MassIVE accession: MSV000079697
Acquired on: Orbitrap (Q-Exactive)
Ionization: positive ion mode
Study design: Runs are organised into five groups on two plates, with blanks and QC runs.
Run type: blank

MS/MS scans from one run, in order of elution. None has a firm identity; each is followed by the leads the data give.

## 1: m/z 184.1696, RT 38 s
84.0813=27
85.0653=22
95.0496=27
97.0651=18
102.0917=999 C5H12NO+ (C6H10 lost)
103.0948=61
109.0650=21
111.0806=19
113.0598=24
113.9640=41
114.9566=44
115.9643=36
116.0708=40
116.9721=78
117.9799=190
125.0597=29
132.9666=37
139.0754=25
141.0546=61
153.0543=26
161.9694=47
184.1694=193 C11H22NO+ (precursor)
Identity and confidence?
Ion C11H22NO+, likely [M+H]+ of C11H21NO; structure open.

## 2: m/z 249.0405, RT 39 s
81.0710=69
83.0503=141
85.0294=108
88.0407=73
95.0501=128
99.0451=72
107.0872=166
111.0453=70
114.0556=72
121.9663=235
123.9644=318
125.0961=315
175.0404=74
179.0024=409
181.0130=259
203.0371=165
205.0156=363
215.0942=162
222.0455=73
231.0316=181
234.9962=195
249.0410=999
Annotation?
Mass differences fit C2H2O3 to 175.0404. By mass alone: 114.0556 C5H8NO2+.

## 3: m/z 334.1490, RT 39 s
85.0297=54
86.0974=12
87.0451=12
95.0501=11
97.0296=14
116.0714=15
121.9674=17
127.0397=14
133.0870=13
137.0596=999 C8H9O2+ (C6H15NO6 lost)
138.0628=122
140.0682=179
144.0660=14
145.0508=13
155.0356=37
187.1474=10
217.1043=65
239.1526=38
Which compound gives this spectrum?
[M+NH4]+ of C14H20O8; a weak lead is 2-Hydroxy-4-(2-hydroxyethyl)phenyl-beta-D-glucopyranoside, OCCc1ccc(OC2OC(CO)C(O)C(O)C2O)c(O)c1 or something close to it. Class: Organooxygen compounds. This scan alone may not settle the call.
Ranked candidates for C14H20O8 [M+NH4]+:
- 2-Hydroxy-4-(2-hydroxyethyl)phenyl-beta-D-glucopyranoside, OCCc1ccc(OC2OC(CO)C(O)C(O)C2O)c(O)c1 (0.10)
- Hydroxytyrosol 1-O-glucoside, OCC1OC(OCCc2ccc(O)c(O)c2)C(O)C(O)C1O (0.07)
- Cimidahurinine, OCCc1ccc(O)c(OC2OC(CO)C(O)C(O)C2O)c1 (0.05)
- other (0.78)

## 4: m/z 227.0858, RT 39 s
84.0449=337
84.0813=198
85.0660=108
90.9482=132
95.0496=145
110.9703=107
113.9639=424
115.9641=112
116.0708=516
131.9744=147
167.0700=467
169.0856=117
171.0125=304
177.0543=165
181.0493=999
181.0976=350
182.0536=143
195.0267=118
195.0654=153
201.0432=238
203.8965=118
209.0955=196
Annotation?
By mass alone: 116.0708 C5H10NO2+, 95.0496 C6H7O+, 84.0813 C5H10N+, 84.0449 C4H6NO+. Possible markers: 84.0813 (lysine or pipecolate immonium), 84.0449 (glutamate or glutamine fragment).

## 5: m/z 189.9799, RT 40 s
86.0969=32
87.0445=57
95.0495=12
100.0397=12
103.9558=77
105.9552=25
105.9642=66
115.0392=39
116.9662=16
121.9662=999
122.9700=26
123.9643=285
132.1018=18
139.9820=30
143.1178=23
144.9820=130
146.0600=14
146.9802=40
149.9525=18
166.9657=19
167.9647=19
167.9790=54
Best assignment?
Likely inorganic or metal-containing ion.

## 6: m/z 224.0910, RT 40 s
88.0397=209 C3H6NO2+ (C8H8O2 lost)
95.0495=153 C6H7O+ (C5H7NO3 lost)
99.0454=65
108.9721=69
109.0660=62
113.9639=98
120.0812=95 C8H10N+ (C3H4O4 lost)
132.0807=366 C9H10N+ (C2H4O4 lost)
150.0911=80 C9H12NO+ (C2H2O3 lost)
155.9743=219
156.9846=87
165.0558=86
167.0722=59
174.9946=55
177.9565=147
178.0860=999 C10H12NO2+ (CH2O2 lost)
179.0918=129
184.9923=151
200.9720=196
201.9009=68
203.0001=112
224.0904=328 C11H14NO4+ (precursor)
What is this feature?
Ion C11H14NO4+, likely [M+H]+ of C11H13NO4; structure open. This scan alone may not settle the call.

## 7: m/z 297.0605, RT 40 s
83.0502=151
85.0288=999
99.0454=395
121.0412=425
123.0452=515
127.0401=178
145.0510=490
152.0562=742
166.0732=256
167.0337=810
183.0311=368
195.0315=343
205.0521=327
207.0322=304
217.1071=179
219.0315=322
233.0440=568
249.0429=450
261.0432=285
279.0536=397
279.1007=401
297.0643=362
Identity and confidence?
Best ion formula, uncertain: C13H13O8+.

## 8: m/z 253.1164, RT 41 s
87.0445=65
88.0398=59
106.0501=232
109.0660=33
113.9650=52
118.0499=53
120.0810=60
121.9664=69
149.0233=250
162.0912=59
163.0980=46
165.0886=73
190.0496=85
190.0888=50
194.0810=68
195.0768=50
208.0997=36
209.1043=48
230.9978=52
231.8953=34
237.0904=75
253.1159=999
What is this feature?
By mass alone: 163.0980 C8H11N4+, 118.0499 C4H8NO3+, 106.0501 C3H8NO3+, 88.0398 C3H6NO2+, 87.0445 C4H7O2+.

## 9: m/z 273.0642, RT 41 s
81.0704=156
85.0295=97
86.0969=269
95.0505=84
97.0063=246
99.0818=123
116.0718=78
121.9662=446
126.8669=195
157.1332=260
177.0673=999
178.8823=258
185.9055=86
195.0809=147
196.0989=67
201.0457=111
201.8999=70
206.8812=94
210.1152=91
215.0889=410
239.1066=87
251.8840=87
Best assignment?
By mass alone: 86.0969 C5H12N+, 81.0704 C6H9+. Possible markers: 86.0969 (leucine or isoleucine immonium).

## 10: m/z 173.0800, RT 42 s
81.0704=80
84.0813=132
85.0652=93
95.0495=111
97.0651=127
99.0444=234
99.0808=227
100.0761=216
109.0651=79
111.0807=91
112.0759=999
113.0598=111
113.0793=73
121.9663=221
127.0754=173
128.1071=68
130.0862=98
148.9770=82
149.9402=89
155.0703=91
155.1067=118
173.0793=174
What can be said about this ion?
Mass differences fit CH2O2 to 127.0754, C2H4O2 to 113.0598, C2H2O3 to 99.0808. By mass alone: 155.0703 C8H11O3+, 127.0754 C7H11O2+, 113.0598 C6H9O2+, 112.0759 C6H10NO+, 111.0807 C7H11O+, 109.0651 C7H9O+, 100.0761 C5H10NO+, 99.0808 C6H11O+, 99.0444 C5H7O2+, 97.0651 C6H9O+, 95.0495 C6H7O+, 85.0652 C5H9O+, 81.0704 C6H9+.

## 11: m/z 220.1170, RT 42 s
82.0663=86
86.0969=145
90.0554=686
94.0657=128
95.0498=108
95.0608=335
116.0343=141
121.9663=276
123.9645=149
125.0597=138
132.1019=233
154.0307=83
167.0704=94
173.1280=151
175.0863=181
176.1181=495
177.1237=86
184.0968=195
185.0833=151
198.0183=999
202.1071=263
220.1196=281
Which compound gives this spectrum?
The ion is C9H18NO5+.

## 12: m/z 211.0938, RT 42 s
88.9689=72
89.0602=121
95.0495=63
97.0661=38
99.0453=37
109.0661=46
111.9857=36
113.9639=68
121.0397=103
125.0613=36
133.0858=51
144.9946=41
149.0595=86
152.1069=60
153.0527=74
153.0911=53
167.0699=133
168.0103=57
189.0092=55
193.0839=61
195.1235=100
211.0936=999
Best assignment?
Best ion formula, uncertain: C9H16NaO4+. This scan alone may not settle the call.

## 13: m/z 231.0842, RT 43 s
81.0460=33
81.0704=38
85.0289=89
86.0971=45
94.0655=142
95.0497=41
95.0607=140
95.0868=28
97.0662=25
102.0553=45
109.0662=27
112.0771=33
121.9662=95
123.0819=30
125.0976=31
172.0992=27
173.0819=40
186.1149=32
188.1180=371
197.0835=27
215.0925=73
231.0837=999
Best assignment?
By mass alone: 102.0553 C4H8NO2+, 95.0607 C5H7N2+, 95.0497 C6H7O+, 94.0655 C6H8N+, 81.0704 C6H9+.

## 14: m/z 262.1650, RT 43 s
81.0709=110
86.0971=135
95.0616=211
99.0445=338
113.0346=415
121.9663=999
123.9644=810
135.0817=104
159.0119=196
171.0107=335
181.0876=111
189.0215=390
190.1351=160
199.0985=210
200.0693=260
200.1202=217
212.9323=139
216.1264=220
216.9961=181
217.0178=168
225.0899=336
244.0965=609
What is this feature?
The ion is C12H24NO5+. This scan alone may not settle the call. Some main peaks are unassigned, so the spectrum may be mixed.

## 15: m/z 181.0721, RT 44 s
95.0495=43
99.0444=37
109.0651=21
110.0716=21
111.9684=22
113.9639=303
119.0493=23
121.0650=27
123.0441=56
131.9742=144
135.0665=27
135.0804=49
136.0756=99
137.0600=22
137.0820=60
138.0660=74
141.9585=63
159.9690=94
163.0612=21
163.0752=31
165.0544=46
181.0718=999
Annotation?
Best ion formula, uncertain: C7H9N4O2+.

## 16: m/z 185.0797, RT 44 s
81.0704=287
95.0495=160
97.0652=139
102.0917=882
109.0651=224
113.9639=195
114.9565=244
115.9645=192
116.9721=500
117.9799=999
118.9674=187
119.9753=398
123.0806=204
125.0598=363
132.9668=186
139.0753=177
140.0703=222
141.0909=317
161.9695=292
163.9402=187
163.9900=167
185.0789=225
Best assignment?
The ion is C9H13O4+. This scan alone may not settle the call. Some main peaks are unassigned, so the spectrum may be mixed.

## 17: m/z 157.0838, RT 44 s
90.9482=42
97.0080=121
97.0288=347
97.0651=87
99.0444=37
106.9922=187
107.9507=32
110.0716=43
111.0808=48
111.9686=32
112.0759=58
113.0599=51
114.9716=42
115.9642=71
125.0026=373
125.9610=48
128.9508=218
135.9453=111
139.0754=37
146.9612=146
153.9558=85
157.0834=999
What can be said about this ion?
Best ion formula, uncertain: C6H14NaO3+. This spectrum alone may not be enough to confirm it. Some main peaks are unassigned, so the spectrum may be mixed.

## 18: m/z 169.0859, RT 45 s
81.0704=509 C6H9+ (C3H4O3 lost)
83.0497=771 C5H7O+ (C4H6O2 lost)
85.0289=493 C4H5O2+ (C5H8O lost)
95.0496=624 C6H7O+ (C3H6O2 lost)
95.0859=386 C7H11+ (C2H2O3 lost)
97.0652=299 C6H9O+ (C3H4O2 lost)
109.0288=303 C6H5O2+ (C3H8O lost)
109.0651=835 C7H9O+ (C2H4O2 lost)
111.0444=742 C6H7O2+ (C3H6O lost)
111.0808=342 C7H11O+ (C2H2O2 lost)
123.0442=383 C7H7O2+ (C2H6O lost)
123.0805=597
123.9644=999
124.0758=694
125.0599=578 C7H9O2+ (C2H4O lost)
139.0388=409 C7H7O3+ (C2H6 lost)
141.0547=262 C7H9O3+ (C2H4 lost)
141.0909=542 C8H13O2+ (CO lost)
151.0390=938
151.0753=376 C9H11O2+ (H2O lost)
153.0929=431
169.0858=290 C9H13O3+ (precursor)
What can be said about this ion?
Ion C9H13O3+, likely [M+H]+ of C9H12O3; structure open.

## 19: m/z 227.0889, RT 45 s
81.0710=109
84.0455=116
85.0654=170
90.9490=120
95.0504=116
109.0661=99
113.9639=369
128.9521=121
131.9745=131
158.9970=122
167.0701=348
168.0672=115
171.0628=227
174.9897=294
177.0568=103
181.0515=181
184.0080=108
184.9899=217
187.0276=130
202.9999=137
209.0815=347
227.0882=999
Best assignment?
By mass alone: 85.0654 C5H9O+.

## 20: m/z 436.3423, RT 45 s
80.9878=39
83.9712=37
104.0200=42
109.8993=39
124.8433=45
140.0693=104
149.0233=999 C8H5O3+
150.0279=62
167.0357=186
188.0931=52
279.9898=40
297.0068=46
309.0933=42
380.4522=54
Identity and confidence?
Best ion formula, uncertain: C26H46NO4+. Class: Benzene and substituted derivatives.

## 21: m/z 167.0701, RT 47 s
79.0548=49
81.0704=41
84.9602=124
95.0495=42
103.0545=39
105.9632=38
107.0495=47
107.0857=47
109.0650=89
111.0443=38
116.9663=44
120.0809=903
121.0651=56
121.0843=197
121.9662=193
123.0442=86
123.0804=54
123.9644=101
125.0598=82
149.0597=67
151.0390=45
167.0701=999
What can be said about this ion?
By mass alone: 125.0598 C7H9O2+, 123.0442 C7H7O2+, 121.0651 C8H9O+, 109.0650 C7H9O+, 107.0857 C8H11+, 107.0495 C7H7O+, 79.0548 C6H7+.

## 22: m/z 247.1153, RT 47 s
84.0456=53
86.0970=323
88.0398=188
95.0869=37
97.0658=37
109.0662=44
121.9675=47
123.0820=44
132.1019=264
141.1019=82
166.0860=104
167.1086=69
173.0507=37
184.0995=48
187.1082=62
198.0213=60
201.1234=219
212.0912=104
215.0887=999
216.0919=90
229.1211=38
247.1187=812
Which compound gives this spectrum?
Mass differences fit CH4O to 215.0887. By mass alone: 88.0398 C3H6NO2+, 86.0970 C5H12N+. Possible markers: 86.0970 (leucine or isoleucine immonium).
